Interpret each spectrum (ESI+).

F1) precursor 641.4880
85.102 ... 75 (C6H13+)
89.061 ... 428 (C4H9O2+)
113.133 ... 56 (C8H17+)
117.090 ... 56 (C6H13O2+)
133.087 ... 770 (C6H13O3+)
134.090 ... 77
177.113 ... 373 (C8H17O4+)
183.212 ... 112 (C13H27+)
221.140 ... 69 (C10H21O5+)
325.200 ... 1000 (C18H29O5+)
326.205 ... 145
337.106 ... 641
338.109 ... 136
340.220 ... 50
Annotation: Ion C33H69O11+, likely [M+H]+ of C33H68O11; structure open. A better scan would help confirm this. tR 444 s.
Ranked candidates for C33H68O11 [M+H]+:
  C13-Alcohol-10-ethoxylate, CCCCCCCCCCCCCOCCOCCOCCOCCOCCOCCOCCOCCOCCOCCO: 0.27
  something else: 0.73

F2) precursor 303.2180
71.015 ... 209 (C3H3O2+)
89.024 ... 1000 (C3H5O3+)
90.029 ... 40
99.007 ... 56 (C4H3O3+)
107.036 ... 22
117.017 ... 28
145.086 ... 210 (C7H13O3+)
149.048 ... 45
155.072 ... 25
179.000 ... 32
191.095 ... 23
205.007 ... 22
251.041 ... 22
293.069 ... 30
Annotation: [M+H]+ of C16H30O5; best candidate, uncertain: dibutyl 2-butoxybutanedioate, CCCCOC(=O)CC(OCCCC)C(=O)OCCCC. tR 445 s.
Ranked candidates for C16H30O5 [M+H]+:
  dibutyl 2-butoxybutanedioate, CCCCOC(=O)CC(OCCCC)C(=O)OCCCC: 0.58
  bis(2-methylpropyl) 2-(2-methylpropoxy)butanedioate, CC(C)COC(=O)CC(OCC(C)C)C(=O)OCC(C)C: 0.09
  something else: 0.33

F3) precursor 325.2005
128.990 ... 11
131.040 ... 11
146.998 ... 13
149.050 ... 26
205.006 ... 12
215.021 ... 18
251.046 ... 14
269.137 ... 113 (C12H22NaO5+ (C4H8 lost))
270.139 ... 12
325.200 ... 1000 (C16H30NaO5+ precursor)
Annotation: [M+Na]+ of C16H30O5; best candidate, uncertain: dibutyl 2-butoxybutanedioate, CCCCOC(=O)CC(OCCCC)C(=O)OCCCC. Another ion of the same compound would help confirm this. tR 446 s.

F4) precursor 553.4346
71.089 ... 57
85.103 ... 125 (C6H13+)
89.061 ... 591 (C4H9O2+)
127.148 ... 55 (C9H19+)
133.086 ... 1000 (C6H13O3+)
134.090 ... 112
177.114 ... 398 (C8H17O4+)
183.211 ... 145 (C13H27+)
221.141 ... 57 (C10H21O5+)
227.237 ... 59 (C15H31O+)
318.209 ... 59
340.221 ... 351
340.722 ... 132
371.228 ... 91 (C16H35O9+)
Annotation: Ion C29H61O9+, likely [M+H]+ of C29H60O9; structure open. A better scan would help confirm this. tR 446 s.
Ranked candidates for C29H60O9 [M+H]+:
  CCCCCCCCCCCCCOCCOCCOCCOCCOCCOCCOCCOCCO: 0.19
  something else: 0.81

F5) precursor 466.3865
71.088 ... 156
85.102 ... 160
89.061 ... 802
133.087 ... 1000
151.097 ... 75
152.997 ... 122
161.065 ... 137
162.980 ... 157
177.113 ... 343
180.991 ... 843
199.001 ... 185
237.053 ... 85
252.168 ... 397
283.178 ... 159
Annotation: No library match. Formula: undetermined. Fragments with one fitting formula: 89.061 C4H9O2+, 85.102 C6H13+. Often a marker: 89.061 (polyethylene glycol unit); isomers are possible. tR 448 s.

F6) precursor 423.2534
134.985 ... 123 (C3H4O4P+)
152.995 ... 488 (C3H6O5P+)
162.980 ... 367 (C4H4O5P+)
180.990 ... 1000 (C4H6O6P+)
181.994 ... 48
199.001 ... 148
237.053 ... 42 (C8H14O6P+)
Annotation: [M+H]+ of C20H39O7P; best candidate, uncertain: dibutyl 2-dibutoxyphosphorylbutanedioate, CCCCOC(=O)CC(C(=O)OCCCC)P(=O)(OCCCC)OCCCC. A better scan would help confirm this. tR 449 s.
Ranked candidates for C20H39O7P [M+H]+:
  dibutyl 2-dibutoxyphosphorylbutanedioate, CCCCOC(=O)CC(C(=O)OCCCC)P(=O)(OCCCC)OCCCC: 0.55
  something else: 0.45

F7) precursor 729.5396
85.103 ... 84 (C6H13+)
87.045 ... 77 (C4H7O2+)
89.061 ... 589 (C4H9O2+)
113.132 ... 75 (C8H17+)
117.092 ... 141 (C6H13O2+)
127.149 ... 83 (C9H19+)
133.086 ... 1000 (C6H13O3+)
134.089 ... 75
175.098 ... 93 (C8H15O4+)
177.114 ... 476 (C8H17O4+)
183.209 ... 186 (C13H27+)
271.267 ... 85 (C17H35O2+)
445.234 ... 201
695.413 ... 71
Annotation: Tentative composition C37H77O13+. Another ion of the same compound would help confirm this. tR 450 s.

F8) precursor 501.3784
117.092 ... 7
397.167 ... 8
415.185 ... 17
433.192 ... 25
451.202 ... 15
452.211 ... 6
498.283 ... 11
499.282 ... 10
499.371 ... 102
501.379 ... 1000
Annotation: Tentative composition C26H54NaO7+. Another ion of the same compound would help confirm this. tR 464 s.

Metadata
Sample origin: Homo sapiens
Acquired on: maXis
Preparation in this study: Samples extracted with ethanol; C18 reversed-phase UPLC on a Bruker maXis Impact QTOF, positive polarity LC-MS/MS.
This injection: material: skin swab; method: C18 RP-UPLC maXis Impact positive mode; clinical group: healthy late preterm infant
